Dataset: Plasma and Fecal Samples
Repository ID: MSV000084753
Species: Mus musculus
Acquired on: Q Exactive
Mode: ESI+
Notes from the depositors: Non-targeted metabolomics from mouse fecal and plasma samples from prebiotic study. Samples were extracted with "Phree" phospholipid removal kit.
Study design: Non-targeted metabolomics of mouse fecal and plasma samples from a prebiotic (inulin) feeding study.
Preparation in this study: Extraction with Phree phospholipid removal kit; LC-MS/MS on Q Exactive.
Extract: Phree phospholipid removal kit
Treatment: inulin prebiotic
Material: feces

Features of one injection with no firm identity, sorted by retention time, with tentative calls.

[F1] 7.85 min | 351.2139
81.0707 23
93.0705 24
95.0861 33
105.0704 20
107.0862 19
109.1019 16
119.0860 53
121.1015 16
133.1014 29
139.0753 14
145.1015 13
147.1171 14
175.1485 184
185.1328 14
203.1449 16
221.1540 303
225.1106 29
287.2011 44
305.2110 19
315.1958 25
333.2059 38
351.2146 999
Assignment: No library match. Formula candidates: C15H31N2O7+, score 0.20; C18H32NaO5+, score 0.11. By mass alone: 133.1014 C10H13+, 119.0860 C9H11+, 109.1019 C8H13+, 107.0862 C8H11+, 105.0704 C8H9+, 95.0861 C7H11+, 93.0705 C7H9+, 81.0707 C6H9+.

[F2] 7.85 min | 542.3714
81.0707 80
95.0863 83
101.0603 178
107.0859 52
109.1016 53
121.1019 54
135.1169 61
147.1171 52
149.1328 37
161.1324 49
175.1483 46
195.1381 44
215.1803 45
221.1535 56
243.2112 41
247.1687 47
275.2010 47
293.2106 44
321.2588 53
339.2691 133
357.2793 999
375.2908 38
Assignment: Fragment formulas: 221.1535 C14H21O2+, 135.1169 C10H15+, 121.1019 C9H13+, 101.0603 C5H9O2+, 95.0863 C7H11+, 81.0707 C6H9+. Ion C29H52NO8+, likely [M+NH4]+ of C29H48O8; structure open. Some main peaks are unassigned, so the spectrum may be mixed.

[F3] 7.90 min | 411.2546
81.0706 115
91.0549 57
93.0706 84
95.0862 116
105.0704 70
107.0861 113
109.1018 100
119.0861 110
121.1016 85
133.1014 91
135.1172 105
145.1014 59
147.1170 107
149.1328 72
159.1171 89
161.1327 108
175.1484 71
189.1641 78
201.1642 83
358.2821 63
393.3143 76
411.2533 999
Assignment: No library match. Formula candidates: C26H35O4+, score 0.42. By mass alone: 161.1327 C12H17+, 147.1170 C11H15+, 135.1172 C10H15+, 119.0861 C9H11+, 109.1018 C8H13+, 107.0861 C8H11+, 95.0862 C7H11+, 81.0706 C6H9+.

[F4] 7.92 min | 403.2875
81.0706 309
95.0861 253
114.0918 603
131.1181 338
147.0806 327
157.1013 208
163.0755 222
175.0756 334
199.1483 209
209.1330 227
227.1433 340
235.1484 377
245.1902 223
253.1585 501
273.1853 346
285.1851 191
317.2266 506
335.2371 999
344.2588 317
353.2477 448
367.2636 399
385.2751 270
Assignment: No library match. Formula: undetermined. By mass alone: 157.1013 C12H13+, 131.1181 C6H15N2O+, 114.0918 C6H12NO+, 95.0861 C7H11+, 81.0706 C6H9+.

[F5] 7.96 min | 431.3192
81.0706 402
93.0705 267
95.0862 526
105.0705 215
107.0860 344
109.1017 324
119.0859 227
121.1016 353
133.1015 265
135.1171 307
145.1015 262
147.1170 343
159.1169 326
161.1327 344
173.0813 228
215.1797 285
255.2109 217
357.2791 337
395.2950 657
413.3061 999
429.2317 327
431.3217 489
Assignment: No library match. Formula: undetermined. By mass alone: 161.1327 C12H17+, 159.1169 C12H15+, 147.1170 C11H15+, 121.1016 C9H13+, 109.1017 C8H13+, 107.0860 C8H11+, 95.0862 C7H11+, 81.0706 C6H9+.

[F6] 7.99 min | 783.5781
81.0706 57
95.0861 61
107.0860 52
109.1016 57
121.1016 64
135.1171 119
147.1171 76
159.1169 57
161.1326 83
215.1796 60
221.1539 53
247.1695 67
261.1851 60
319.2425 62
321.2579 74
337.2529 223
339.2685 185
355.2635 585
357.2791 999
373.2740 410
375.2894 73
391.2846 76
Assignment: Fragments: 373.2740 C24H37O3+, 357.2791 C24H37O2+, 355.2635 C24H35O2+, 337.2529 C24H33O+. [M+H]+ of C48H78O8; a weak lead is CC(CCC(=O)O)C1CCC2C3C(O)CC4CC(OC(=O)CCC(C)C5CCC6C7C(O)CC8CC(O)CCC8(C)C7CC(O)C56C)CCC4(C)C3CCC12C or something close to it. Estimated probability 0.51.
Possible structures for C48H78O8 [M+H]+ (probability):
  CC(CCC(=O)O)C1CCC2C3C(O)CC4CC(OC(=O)CCC(C)C5CCC6C7C(O)CC8CC(O)CCC8(C)C7CC(O)C56C)CCC4(C)C3CCC12C: 0.20
  CC(CCC(=O)OC1CCC2(C)C(C1)CC(O)C1C2CC(O)C2(C)C(C(C)CCC(=O)O)CCC12)C1CCC2C3CCC4CC(O)CCC4(C)C3CC(O)C12C: 0.10
  CC(CCC(=O)OC1CCC2(C)C(C1)CC(O)C1C2CC(O)C2(C)C(C(C)CCC(=O)O)CCC12)C1CCC2C3C(O)CC4CC(O)CCC4(C)C3CCC12C: 0.07
  not listed: 0.63

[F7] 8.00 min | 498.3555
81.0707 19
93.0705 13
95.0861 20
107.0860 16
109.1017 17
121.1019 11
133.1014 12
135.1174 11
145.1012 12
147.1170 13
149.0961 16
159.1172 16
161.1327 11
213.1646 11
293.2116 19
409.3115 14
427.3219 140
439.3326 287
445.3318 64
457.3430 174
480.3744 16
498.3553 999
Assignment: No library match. Formula: undetermined. By mass alone: 159.1172 C12H15+, 109.1017 C8H13+, 107.0860 C8H11+, 95.0861 C7H11+, 81.0707 C6H9+.

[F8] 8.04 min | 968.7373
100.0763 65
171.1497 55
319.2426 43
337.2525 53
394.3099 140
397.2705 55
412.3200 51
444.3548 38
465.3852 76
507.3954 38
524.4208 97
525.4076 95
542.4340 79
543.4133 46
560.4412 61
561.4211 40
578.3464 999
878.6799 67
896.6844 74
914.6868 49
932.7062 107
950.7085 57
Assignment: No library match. Formula: undetermined. By mass alone: 171.1497 C9H19N2O+, 100.0763 C5H10NO+.

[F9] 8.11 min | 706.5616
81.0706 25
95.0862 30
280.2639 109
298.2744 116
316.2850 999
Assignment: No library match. Formula candidates: C42H76NO7+, score 0.89. If right, neutral C42H75NO7, [M+H]+. If C42H76NO7+: peaks explained: 316.2850 C18H38NO3+, 298.2744 C18H36NO2+, 280.2639 C18H34NO+.

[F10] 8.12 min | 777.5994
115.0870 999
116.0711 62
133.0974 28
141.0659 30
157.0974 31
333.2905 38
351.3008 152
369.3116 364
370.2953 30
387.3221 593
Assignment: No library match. Formula: undetermined. By mass alone: 116.0711 C5H10NO2+, 115.0870 C5H11N2O+.

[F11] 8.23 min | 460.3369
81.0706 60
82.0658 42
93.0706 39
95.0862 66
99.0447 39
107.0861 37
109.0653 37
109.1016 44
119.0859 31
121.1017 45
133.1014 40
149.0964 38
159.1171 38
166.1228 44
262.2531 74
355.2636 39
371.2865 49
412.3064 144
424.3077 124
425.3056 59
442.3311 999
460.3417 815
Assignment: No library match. Formula: undetermined. By mass alone: 95.0862 C7H11+, 81.0706 C6H9+.

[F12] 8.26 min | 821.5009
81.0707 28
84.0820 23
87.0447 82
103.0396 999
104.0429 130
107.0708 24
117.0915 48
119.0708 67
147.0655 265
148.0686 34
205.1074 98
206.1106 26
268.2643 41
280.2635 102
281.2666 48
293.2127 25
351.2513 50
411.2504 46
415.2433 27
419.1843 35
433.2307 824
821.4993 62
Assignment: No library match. Formula: undetermined. By mass alone: 119.0708 C5H11O3+, 103.0396 C4H7O3+, 87.0447 C4H7O2+.

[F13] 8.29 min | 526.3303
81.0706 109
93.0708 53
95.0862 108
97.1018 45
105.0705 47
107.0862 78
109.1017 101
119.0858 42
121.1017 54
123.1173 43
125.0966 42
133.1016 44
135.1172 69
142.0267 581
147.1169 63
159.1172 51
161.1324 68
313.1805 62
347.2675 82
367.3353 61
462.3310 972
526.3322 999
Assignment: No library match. Formula: undetermined. By mass alone: 161.1324 C12H17+, 147.1169 C11H15+, 135.1172 C10H15+, 121.1017 C9H13+, 109.1017 C8H13+, 107.0862 C8H11+, 95.0862 C7H11+, 81.0706 C6H9+.

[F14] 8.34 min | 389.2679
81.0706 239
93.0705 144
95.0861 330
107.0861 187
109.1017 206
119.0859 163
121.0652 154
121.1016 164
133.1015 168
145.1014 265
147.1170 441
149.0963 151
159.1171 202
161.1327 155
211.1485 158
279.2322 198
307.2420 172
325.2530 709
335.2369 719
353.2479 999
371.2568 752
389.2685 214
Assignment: Fragment formulas: 353.2479 C24H33O2+, 335.2369 C24H31O+, 325.2530 C23H33O+, 147.1170 C11H15+, 145.1014 C11H13+, 95.0861 C7H11+. [M+H]+ of C24H36O4; a weak lead is 3,12-Diketocholanic acid, CC(CCC(=O)O)C1CCC2C3CCC4CC(=O)CCC4(C)C3CC(=O)C12C or something close to it. Class: Steroids and steroid derivatives. Estimated probability 0.51.
Possible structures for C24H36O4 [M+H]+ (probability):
  3,12-Diketocholanic acid, CC(CCC(=O)O)C1CCC2C3CCC4CC(=O)CCC4(C)C3CC(=O)C12C: 0.41
  3,6-Diketocholanic acid, CC(CCC(=O)O)C1CCC2C3CC(=O)C4CC(=O)CCC4(C)C3CCC12C: 0.10
  3,11-Dioxo-5beta-cholan-24-oic Acid, CC(CCC(=O)O)C1CCC2C3CCC4CC(=O)CCC4(C)C3C(=O)CC12C: 0.06
  3,7-Diketocholanic acid, CC(CCC(=O)O)C1CCC2C3C(=O)CC4CC(=O)CCC4(C)C3CCC12C: 0.05
  CC(CCC(=O)O)C1CCC2C3CCC4CC(=O)C(=O)CC4(C)C3CCC12C: 0.05
  not listed: 0.33

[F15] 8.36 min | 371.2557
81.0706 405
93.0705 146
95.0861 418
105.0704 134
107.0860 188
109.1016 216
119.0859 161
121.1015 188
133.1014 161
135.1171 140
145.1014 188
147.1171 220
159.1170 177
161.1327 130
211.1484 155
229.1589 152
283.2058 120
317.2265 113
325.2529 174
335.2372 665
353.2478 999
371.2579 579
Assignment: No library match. Formula: undetermined. By mass alone: 159.1170 C12H15+, 147.1171 C11H15+, 145.1014 C11H13+, 121.1015 C9H13+, 109.1016 C8H13+, 107.0860 C8H11+, 95.0861 C7H11+, 81.0706 C6H9+.

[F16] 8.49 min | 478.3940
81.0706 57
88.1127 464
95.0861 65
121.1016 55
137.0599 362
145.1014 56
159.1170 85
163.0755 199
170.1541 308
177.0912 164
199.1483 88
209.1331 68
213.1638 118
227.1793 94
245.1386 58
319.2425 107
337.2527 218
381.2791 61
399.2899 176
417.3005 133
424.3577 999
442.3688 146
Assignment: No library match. Formula: undetermined. By mass alone: 159.1170 C12H15+, 145.1014 C11H13+, 121.1016 C9H13+, 95.0861 C7H11+, 88.1127 C5H14N+, 81.0706 C6H9+.

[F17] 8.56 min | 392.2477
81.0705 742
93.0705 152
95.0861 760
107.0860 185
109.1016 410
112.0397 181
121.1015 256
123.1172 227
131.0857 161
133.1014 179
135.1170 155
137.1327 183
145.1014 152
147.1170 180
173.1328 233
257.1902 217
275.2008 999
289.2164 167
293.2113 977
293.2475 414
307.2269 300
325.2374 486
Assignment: Ion C19H38NO5S+, likely [M+NH4]+ of C19H34O5S; structure open. A better scan would help confirm this. Estimated probability 0.71.

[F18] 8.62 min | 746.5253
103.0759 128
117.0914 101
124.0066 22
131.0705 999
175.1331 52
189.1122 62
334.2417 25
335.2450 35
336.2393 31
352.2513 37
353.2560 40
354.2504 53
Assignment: Peaks explained: 131.0705 C6H11O3+, 117.0914 C6H13O2+, 103.0759 C5H11O2+. Ion C36H76NO14+, likely [M+NH4]+ of C36H72O14; structure open. Estimated probability 0.73.
Possible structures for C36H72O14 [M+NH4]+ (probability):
  CC(O)COC(C)COC(C)COC(C)COC(C)COC(C)COC(C)COC(C)COC(C)COC(C)COC(C)COC(C)C(=O)O (in silico): 0.10
  CC(O)COC(C)COC(C)COC(C)COC(C)COC(C)COC(C)COC(C)COC(C)COC(C)COC(C)COCCC(=O)O: 0.05
  not listed: 0.85

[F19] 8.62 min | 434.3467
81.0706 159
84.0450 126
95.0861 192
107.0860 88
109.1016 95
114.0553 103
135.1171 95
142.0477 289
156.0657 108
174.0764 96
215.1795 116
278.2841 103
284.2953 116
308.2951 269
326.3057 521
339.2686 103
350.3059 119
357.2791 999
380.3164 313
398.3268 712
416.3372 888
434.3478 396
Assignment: Fragment formulas: 416.3372 C23H46NO5+, 398.3268 C23H44NO4+, 380.3164 C23H42NO3+, 326.3057 C20H40NO2+. Ion C23H48NO6+, likely [M+H]+ of C23H47NO6; structure open. Estimated probability 0.94.

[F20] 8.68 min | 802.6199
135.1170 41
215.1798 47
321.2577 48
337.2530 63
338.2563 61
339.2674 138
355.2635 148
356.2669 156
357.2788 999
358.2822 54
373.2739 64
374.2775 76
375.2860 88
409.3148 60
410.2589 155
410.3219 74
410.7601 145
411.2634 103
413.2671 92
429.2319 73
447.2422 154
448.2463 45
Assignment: [2M+NH4]+ of C24H40O4; probably Deoxycholic acid, CC(CCC(=O)O)C1CCC2C3CCC4CC(O)CCC4(C)C3CC(O)C12C or a near isomer. Class: Steroids and steroid derivatives. Another ion of the same compound would help confirm this. Estimated probability 0.73.

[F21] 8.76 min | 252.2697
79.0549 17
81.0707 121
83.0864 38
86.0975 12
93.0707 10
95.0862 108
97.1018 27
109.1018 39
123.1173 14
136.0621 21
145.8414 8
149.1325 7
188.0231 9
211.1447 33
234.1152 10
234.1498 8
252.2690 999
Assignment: Fragments: 95.0862 C7H11+, 81.0707 C6H9+. Ion C17H34N+, likely [M+H]+ of C17H33N; structure open. Estimated probability 0.70.

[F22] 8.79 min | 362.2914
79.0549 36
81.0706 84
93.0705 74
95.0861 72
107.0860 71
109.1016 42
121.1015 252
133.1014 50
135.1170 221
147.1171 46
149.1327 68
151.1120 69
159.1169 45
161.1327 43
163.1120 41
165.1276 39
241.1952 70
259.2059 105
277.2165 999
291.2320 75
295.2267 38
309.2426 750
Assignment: Peaks explained: 309.2426 C19H33O3+, 277.2165 C18H29O2+, 121.1015 C9H13+. Tentatively the lipid FA 18:1;O3 methyl ester (C19H36O5, [M+NH4]+). Estimated probability 0.68.
